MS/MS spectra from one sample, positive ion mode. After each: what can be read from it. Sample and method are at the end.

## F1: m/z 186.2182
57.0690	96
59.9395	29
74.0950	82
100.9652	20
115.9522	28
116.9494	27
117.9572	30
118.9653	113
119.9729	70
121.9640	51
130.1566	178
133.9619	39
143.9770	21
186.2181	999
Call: Low-mass fragments fit 74.0950 C4H12N+. Observed at 442 s.

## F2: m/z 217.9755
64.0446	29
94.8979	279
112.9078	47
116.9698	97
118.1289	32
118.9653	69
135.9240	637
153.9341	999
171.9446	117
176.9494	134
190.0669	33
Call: Reads as inorganic or metal-containing ion. Observed at 474 s.

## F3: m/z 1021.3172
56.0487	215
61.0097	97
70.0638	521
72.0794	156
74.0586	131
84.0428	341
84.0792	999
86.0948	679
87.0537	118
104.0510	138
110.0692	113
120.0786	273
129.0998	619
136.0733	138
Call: Low-mass fragments fit 84.0792 C5H10N+, 74.0586 C3H8NO+, 72.0794 C4H10N+, 70.0638 C4H8N+, 56.0487 C3H6N+. Often a marker: 84.0792 (lysine or pipecolate immonium), 70.0638 (proline immonium); isomers are possible. Observed at 356 s.

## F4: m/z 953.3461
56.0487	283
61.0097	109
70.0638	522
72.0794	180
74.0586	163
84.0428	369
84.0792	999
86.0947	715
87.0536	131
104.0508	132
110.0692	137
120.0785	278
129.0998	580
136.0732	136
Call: Low-mass fragments fit 74.0586 C3H8NO+, 72.0794 C4H10N+, 70.0638 C4H8N+, 56.0487 C3H6N+. Often a marker: 70.0638 (proline immonium); isomers are possible. Observed at 374 s.

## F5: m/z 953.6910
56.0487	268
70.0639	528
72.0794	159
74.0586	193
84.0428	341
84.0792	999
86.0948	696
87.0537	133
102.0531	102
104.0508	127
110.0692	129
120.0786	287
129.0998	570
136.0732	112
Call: Low-mass fragments fit 87.0537 C3H7N2O+, 84.0792 C5H10N+, 74.0586 C3H8NO+, 72.0794 C4H10N+, 70.0639 C4H8N+, 56.0487 C3H6N+. Often a marker: 84.0792 (lysine or pipecolate immonium), 70.0639 (proline immonium); isomers are possible. Observed at 387 s.

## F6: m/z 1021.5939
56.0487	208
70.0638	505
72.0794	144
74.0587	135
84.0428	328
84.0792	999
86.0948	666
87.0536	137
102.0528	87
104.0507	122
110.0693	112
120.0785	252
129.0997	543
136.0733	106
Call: Low-mass fragments fit 84.0792 C5H10N+, 74.0587 C3H8NO+, 72.0794 C4H10N+, 70.0638 C4H8N+, 56.0487 C3H6N+. Often a marker: 84.0792 (lysine or pipecolate immonium), 70.0638 (proline immonium); isomers are possible. Observed at 359 s.

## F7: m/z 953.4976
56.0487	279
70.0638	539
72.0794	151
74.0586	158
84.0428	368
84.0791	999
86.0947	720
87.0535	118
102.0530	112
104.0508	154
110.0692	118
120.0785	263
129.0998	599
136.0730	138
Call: Low-mass fragments fit 74.0586 C3H8NO+, 72.0794 C4H10N+, 70.0638 C4H8N+, 56.0487 C3H6N+. Often a marker: 70.0638 (proline immonium); isomers are possible. Observed at 372 s.

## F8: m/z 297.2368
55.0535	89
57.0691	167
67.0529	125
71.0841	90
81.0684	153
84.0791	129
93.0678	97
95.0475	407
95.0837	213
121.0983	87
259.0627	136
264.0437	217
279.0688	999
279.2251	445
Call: Mass differences fit H2O to 279.2251. Low-mass fragments fit 71.0841 C5H11+, 57.0691 C4H9+, 55.0535 C4H7+. Observed at 443 s.

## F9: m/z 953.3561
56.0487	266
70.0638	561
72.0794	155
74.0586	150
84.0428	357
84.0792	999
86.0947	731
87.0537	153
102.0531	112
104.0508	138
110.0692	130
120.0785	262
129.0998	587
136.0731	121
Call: Low-mass fragments fit 87.0537 C3H7N2O+, 84.0792 C5H10N+, 74.0586 C3H8NO+, 72.0794 C4H10N+, 70.0638 C4H8N+, 56.0487 C3H6N+. Often a marker: 84.0792 (lysine or pipecolate immonium), 70.0638 (proline immonium); isomers are possible. Observed at 388 s.

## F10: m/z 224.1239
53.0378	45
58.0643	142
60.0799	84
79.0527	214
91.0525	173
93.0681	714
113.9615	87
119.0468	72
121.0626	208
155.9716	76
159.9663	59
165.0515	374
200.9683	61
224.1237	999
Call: Low-mass fragments fit 60.0799 C3H10N+, 58.0643 C3H8N+, 53.0378 C4H5+. Observed at 393 s.

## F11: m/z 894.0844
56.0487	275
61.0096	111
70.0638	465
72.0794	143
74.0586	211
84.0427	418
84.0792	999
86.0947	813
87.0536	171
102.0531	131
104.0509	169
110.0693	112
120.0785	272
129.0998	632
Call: Low-mass fragments fit 74.0586 C3H8NO+, 72.0794 C4H10N+, 70.0638 C4H8N+, 56.0487 C3H6N+. Often a marker: 70.0638 (proline immonium); isomers are possible. Observed at 394 s.

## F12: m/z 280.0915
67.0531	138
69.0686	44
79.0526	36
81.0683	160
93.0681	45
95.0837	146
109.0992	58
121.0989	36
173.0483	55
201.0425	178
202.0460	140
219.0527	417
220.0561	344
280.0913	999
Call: Ion formula probably C8H20NNaO6P+. This spectrum alone may not be enough to confirm it. Observed at 380 s.

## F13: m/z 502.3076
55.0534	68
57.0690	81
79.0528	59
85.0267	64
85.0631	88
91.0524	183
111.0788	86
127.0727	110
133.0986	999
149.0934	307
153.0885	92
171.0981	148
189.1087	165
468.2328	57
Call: Low-mass fragments fit 57.0690 C4H9+, 55.0534 C4H7+. Observed at 461 s.

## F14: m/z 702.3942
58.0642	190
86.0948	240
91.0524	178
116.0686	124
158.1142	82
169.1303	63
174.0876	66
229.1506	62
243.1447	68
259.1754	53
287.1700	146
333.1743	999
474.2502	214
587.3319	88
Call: Low-mass fragments fit 86.0948 C5H12N+, 58.0642 C3H8N+. Often a marker: 86.0948 (leucine or isoleucine immonium); isomers are possible. Observed at 397 s.

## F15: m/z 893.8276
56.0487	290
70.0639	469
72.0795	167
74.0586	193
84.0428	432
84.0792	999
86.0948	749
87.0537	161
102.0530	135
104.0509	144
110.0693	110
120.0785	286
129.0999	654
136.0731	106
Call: Low-mass fragments fit 87.0537 C3H7N2O+, 84.0792 C5H10N+, 74.0586 C3H8NO+, 72.0795 C4H10N+, 70.0639 C4H8N+, 56.0487 C3H6N+. Often a marker: 84.0792 (lysine or pipecolate immonium), 70.0639 (proline immonium); isomers are possible. Observed at 355 s.

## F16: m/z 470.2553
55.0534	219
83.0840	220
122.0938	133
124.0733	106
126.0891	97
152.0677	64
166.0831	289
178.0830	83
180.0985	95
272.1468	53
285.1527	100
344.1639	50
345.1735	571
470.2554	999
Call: Low-mass fragments fit 83.0840 C6H11+, 55.0534 C4H7+. Observed at 365 s.

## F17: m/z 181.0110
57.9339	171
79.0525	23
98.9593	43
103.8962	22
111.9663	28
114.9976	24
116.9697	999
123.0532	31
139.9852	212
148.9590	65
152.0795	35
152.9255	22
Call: Reads as inorganic or metal-containing ion. Observed at 431 s.

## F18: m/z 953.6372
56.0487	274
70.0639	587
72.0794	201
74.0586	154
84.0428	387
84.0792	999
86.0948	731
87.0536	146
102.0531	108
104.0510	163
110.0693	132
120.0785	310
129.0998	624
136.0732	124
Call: Low-mass fragments fit 84.0792 C5H10N+, 74.0586 C3H8NO+, 72.0794 C4H10N+, 70.0639 C4H8N+, 56.0487 C3H6N+. Often a marker: 84.0792 (lysine or pipecolate immonium), 70.0639 (proline immonium); isomers are possible. Observed at 358 s.

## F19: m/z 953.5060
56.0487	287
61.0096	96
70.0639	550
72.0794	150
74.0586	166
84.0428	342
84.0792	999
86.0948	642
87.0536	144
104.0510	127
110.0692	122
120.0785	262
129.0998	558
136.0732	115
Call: Low-mass fragments fit 84.0792 C5H10N+, 74.0586 C3H8NO+, 72.0794 C4H10N+, 70.0639 C4H8N+, 56.0487 C3H6N+. Often a marker: 84.0792 (lysine or pipecolate immonium), 70.0639 (proline immonium); isomers are possible. Observed at 399 s.

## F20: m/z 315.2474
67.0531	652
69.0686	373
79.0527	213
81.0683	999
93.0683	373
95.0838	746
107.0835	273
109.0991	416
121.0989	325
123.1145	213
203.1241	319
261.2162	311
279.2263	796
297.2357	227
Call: Mass differences fit H2O to 297.2357. Low-mass fragments fit 69.0686 C5H9+. Observed at 379 s.

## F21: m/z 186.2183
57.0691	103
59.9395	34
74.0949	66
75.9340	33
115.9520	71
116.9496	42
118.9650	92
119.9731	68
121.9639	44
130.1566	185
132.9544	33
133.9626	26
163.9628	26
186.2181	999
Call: Low-mass fragments fit 74.0949 C4H12N+. Observed at 384 s.

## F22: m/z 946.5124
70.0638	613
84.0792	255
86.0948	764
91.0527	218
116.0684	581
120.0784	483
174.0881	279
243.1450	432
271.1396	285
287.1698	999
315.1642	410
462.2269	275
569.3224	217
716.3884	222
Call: Low-mass fragments fit 84.0792 C5H10N+, 70.0638 C4H8N+. Often a marker: 84.0792 (lysine or pipecolate immonium), 70.0638 (proline immonium); isomers are possible. Observed at 410 s.

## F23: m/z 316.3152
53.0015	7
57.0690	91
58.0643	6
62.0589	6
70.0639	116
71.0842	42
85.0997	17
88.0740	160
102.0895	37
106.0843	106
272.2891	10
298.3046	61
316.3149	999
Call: Low-mass fragments fit 85.0997 C6H13+, 71.0842 C5H11+, 70.0639 C4H8N+, 57.0690 C4H9+. Often a marker: 70.0639 (proline immonium); isomers are possible. Observed at 400 s.

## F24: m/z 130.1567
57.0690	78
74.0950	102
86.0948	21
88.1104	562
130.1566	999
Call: Low-mass fragments fit 74.0950 C4H12N+, 57.0690 C4H9+. Observed at 474 s.

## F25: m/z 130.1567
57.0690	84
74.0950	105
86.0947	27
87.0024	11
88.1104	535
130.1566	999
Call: Low-mass fragments fit 74.0950 C4H12N+, 57.0690 C4H9+. Observed at 422 s.

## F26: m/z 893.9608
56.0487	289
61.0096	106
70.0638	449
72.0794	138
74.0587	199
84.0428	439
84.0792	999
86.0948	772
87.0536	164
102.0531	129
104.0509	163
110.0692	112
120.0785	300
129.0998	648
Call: Low-mass fragments fit 84.0792 C5H10N+, 74.0587 C3H8NO+, 72.0794 C4H10N+, 70.0638 C4H8N+, 56.0487 C3H6N+. Often a marker: 84.0792 (lysine or pipecolate immonium), 70.0638 (proline immonium); isomers are possible. Observed at 390 s.

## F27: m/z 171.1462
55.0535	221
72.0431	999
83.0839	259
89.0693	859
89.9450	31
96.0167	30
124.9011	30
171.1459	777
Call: Low-mass fragments fit 72.0431 C3H6NO+. Observed at 401 s.

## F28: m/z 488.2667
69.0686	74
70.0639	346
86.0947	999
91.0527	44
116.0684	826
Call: Low-mass fragments fit 70.0639 C4H8N+, 69.0686 C5H9+. Often a marker: 70.0639 (proline immonium); isomers are possible. Observed at 377 s.

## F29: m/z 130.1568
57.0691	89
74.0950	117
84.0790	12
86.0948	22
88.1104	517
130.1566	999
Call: Low-mass fragments fit 74.0950 C4H12N+, 57.0691 C4H9+. Observed at 401 s.

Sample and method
Sample origin: Mus musculus
Acquired on: Q Exactive
Method: Q Exactive
Material: feces
Strain: C57BL/6J
Data set: Hyperglycemic Gut Antibiotic Resilience
MassIVE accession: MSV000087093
